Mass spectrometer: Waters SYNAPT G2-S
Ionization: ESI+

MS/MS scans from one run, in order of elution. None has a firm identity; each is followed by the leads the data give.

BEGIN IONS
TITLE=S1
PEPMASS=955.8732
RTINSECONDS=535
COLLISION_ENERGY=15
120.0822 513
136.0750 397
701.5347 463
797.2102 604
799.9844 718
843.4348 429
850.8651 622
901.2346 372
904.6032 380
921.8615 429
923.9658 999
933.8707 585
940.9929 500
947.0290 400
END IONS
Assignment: No confident match or formula. The spectrum may be mixed.

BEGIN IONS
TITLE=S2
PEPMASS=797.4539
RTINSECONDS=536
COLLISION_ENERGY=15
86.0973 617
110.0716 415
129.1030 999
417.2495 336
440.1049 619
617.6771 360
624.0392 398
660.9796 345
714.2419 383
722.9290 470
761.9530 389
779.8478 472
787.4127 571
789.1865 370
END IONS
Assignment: Unknown. The spectrum may be mixed.

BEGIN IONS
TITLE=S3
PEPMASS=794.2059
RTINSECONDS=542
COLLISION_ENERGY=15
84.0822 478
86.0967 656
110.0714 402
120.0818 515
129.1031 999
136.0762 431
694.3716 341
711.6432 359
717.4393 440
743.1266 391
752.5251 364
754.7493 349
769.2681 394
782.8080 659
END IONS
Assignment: Unknown. The spectrum may be mixed.

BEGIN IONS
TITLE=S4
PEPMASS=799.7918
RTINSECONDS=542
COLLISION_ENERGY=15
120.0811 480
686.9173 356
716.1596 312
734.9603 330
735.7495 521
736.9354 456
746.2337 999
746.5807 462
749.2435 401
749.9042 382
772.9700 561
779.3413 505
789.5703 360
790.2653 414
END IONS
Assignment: No annotation. The spectrum may be mixed.

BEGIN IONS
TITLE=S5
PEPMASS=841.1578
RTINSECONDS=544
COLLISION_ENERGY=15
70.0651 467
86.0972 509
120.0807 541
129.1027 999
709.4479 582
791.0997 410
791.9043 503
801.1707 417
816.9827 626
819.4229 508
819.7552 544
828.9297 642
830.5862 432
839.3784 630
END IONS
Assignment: Not annotated. The spectrum may be mixed.

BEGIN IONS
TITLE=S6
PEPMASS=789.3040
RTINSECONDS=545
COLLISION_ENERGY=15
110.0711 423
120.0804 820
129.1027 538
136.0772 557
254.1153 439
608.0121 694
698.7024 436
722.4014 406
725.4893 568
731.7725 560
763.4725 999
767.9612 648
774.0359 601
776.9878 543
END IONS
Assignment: No annotation. The spectrum may be mixed.

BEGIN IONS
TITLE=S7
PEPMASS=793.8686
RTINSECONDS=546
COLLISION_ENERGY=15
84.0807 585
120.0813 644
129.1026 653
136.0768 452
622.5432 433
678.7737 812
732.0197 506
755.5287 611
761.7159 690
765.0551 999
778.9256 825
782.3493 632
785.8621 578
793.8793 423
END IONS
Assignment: Not annotated. The spectrum may be mixed.

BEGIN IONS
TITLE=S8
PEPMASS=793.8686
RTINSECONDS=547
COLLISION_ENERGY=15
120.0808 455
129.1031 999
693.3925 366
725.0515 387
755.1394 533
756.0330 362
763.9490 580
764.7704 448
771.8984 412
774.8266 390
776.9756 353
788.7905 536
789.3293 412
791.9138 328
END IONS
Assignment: Unassigned. The spectrum may be mixed.

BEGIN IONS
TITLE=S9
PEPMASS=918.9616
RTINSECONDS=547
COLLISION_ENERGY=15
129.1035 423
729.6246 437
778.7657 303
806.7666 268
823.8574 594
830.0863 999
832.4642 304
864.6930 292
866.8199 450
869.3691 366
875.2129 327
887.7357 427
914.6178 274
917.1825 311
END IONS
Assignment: Not annotated. The spectrum may be mixed.

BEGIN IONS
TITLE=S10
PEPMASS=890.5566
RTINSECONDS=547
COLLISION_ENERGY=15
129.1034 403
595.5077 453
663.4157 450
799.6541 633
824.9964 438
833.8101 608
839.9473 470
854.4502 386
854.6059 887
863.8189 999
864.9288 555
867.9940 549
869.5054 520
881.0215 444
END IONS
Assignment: Unassigned. The spectrum may be mixed.

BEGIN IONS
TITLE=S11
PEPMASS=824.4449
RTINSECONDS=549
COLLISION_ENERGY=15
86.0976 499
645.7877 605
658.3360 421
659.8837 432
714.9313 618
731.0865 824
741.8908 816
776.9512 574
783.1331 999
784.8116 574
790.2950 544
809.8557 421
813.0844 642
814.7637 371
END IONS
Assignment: No annotation. The spectrum may be mixed.

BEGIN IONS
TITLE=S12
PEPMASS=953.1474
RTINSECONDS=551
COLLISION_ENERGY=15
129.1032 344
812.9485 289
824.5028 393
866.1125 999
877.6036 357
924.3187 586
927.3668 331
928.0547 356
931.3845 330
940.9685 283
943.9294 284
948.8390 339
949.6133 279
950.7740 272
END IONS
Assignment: No confident match or formula. The spectrum may be mixed.

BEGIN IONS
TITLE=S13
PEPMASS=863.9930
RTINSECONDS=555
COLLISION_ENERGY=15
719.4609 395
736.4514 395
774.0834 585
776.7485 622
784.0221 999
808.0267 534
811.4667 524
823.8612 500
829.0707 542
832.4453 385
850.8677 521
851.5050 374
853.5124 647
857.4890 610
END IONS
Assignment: Unknown. The spectrum may be mixed.

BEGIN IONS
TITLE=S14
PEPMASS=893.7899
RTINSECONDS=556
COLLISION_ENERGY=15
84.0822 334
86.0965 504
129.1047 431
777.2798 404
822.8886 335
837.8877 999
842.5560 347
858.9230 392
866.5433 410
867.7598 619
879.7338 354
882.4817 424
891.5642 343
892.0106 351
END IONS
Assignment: Unassigned. The spectrum may be mixed.

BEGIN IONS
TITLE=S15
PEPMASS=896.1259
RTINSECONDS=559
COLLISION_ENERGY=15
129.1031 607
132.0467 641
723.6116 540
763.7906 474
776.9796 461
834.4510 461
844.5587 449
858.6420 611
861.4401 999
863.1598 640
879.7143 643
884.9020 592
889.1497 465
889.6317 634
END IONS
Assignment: Unknown. The spectrum may be mixed.

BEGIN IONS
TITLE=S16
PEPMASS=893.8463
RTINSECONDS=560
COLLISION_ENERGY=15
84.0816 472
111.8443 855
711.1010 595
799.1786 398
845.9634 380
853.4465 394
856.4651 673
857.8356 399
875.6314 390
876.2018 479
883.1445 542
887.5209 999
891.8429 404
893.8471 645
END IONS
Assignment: Not annotated. The spectrum may be mixed.

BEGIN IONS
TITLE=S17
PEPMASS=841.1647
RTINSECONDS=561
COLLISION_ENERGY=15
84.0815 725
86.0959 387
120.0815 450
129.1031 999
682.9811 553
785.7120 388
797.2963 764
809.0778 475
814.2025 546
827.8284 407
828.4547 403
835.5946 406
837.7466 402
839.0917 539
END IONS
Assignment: No confident match or formula. The spectrum may be mixed.

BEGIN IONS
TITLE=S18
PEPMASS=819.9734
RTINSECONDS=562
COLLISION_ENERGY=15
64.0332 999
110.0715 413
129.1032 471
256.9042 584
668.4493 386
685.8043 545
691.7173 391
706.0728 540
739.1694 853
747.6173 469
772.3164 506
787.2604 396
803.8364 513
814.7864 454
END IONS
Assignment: Not annotated. The spectrum may be mixed.

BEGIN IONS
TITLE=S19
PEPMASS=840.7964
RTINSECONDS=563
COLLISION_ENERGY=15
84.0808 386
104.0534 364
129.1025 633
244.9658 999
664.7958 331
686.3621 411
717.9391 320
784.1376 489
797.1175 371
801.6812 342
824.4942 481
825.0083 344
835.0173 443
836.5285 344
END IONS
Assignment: No annotation. The spectrum may be mixed.

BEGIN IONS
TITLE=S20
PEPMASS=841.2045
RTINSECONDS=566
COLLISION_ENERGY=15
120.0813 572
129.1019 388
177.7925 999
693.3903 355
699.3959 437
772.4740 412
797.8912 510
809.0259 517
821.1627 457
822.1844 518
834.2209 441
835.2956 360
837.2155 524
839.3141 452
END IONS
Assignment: No confident match or formula. The spectrum may be mixed.

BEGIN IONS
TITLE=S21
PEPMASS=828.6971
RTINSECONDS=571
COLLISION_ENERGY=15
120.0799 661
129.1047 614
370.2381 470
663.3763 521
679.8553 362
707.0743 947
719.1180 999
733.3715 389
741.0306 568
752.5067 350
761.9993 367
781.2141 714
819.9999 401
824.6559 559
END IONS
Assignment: No annotation. The spectrum may be mixed.

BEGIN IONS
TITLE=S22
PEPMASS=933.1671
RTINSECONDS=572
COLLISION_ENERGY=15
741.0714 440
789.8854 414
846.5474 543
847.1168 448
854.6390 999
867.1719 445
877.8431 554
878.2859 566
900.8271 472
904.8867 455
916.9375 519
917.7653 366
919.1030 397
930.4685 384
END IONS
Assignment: Unassigned. The spectrum may be mixed.

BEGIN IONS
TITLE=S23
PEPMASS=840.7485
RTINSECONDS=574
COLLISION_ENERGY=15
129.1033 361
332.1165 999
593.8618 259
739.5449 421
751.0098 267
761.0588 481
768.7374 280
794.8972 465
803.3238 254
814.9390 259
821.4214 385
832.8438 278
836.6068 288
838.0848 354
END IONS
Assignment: Not annotated. The spectrum may be mixed.

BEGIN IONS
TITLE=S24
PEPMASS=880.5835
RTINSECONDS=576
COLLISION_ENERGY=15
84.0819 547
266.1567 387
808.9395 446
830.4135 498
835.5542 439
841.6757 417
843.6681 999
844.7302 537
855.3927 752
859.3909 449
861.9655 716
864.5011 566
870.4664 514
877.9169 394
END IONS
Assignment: Mass differences fit CH3NO to 835.5542. The spectrum may be mixed.

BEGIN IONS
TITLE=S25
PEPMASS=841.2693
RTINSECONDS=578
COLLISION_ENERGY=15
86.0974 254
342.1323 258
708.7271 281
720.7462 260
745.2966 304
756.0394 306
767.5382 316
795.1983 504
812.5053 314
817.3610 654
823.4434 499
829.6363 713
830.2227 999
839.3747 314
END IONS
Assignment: Unknown. The spectrum may be mixed.

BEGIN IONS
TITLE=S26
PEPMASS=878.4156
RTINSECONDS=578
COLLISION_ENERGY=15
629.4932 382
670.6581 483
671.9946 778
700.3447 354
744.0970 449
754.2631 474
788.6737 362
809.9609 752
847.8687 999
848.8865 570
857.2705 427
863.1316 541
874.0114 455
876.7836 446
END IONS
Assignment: Unknown. The spectrum may be mixed.

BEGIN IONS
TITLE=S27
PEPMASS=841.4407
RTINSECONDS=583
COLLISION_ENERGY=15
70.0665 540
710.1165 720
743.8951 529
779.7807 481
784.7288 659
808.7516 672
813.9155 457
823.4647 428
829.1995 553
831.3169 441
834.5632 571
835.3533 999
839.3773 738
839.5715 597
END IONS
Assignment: No annotation. The spectrum may be mixed.

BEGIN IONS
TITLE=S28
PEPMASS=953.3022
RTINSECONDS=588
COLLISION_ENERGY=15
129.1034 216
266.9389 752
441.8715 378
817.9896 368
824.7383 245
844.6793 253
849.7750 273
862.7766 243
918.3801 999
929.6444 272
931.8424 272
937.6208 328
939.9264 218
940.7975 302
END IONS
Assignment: Not annotated. The spectrum may be mixed.

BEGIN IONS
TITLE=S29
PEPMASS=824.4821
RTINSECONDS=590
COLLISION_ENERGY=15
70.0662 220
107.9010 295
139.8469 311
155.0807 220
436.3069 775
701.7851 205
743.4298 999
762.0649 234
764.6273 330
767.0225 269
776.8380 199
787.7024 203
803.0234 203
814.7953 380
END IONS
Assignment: Unassigned. The spectrum may be mixed.
